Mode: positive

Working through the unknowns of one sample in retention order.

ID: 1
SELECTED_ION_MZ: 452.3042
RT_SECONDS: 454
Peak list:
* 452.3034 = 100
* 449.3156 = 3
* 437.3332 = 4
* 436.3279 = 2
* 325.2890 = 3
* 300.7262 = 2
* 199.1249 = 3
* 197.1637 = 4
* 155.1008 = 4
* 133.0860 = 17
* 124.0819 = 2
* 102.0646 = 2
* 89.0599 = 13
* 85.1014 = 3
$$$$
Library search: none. Formula: undetermined. Small ions: 133.0860 C6H13O3+, 89.0599 C4H9O2+, 85.1014 C6H13+. Commonly read as 133.0860 (polyethylene glycol unit), 89.0599 (polyethylene glycol unit), though other structures fit.

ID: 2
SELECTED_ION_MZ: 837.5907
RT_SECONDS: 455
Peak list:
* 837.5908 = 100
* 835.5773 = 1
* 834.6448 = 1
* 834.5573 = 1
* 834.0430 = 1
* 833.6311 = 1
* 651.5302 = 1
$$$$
Best ion formula, uncertain: C42H86NaO14+. This ion alone may not settle the call.

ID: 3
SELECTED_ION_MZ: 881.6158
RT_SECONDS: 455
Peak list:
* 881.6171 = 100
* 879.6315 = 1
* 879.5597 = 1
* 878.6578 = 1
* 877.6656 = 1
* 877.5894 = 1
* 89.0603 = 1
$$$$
Best ion formula, uncertain: C44H90NaO15+. This ion alone may not settle the call.

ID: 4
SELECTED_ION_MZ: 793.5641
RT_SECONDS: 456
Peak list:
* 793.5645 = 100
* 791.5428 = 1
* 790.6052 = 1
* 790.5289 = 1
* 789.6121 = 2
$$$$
Best ion formula, uncertain: C40H82NaO13+. This ion alone may not settle the call.

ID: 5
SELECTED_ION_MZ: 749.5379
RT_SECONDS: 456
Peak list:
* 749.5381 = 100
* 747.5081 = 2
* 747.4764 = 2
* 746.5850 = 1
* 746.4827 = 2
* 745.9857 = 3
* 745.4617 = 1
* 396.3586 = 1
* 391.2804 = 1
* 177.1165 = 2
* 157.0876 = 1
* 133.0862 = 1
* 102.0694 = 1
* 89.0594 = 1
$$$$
Best ion formula, uncertain: C38H78NaO12+. This ion alone may not settle the call.

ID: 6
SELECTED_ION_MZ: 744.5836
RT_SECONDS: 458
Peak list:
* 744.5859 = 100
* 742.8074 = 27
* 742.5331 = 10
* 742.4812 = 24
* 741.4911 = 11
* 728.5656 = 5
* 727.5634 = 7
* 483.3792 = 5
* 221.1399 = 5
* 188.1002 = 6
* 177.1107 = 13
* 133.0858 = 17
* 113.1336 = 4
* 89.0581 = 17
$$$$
Best ion formula, uncertain: C38H82NO12+.

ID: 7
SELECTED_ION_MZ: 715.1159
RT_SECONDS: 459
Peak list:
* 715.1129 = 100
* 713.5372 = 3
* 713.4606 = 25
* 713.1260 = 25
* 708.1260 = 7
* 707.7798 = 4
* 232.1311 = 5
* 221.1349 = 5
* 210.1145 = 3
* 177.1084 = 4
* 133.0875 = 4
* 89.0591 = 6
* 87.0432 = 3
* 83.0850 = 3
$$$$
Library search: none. Formula: undetermined. Small ions: 89.0591 C4H9O2+, 87.0432 C4H7O2+, 83.0850 C6H11+. Commonly read as 89.0591 (polyethylene glycol unit), though other structures fit.

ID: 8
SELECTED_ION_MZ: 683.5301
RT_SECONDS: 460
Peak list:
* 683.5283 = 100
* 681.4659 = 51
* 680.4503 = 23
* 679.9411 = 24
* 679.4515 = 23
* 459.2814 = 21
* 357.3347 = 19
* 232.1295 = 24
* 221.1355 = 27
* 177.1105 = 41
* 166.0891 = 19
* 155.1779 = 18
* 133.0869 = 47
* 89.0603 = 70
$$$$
Ion C36H75O11+, likely [M+H]+ of C36H74O11; structure open.
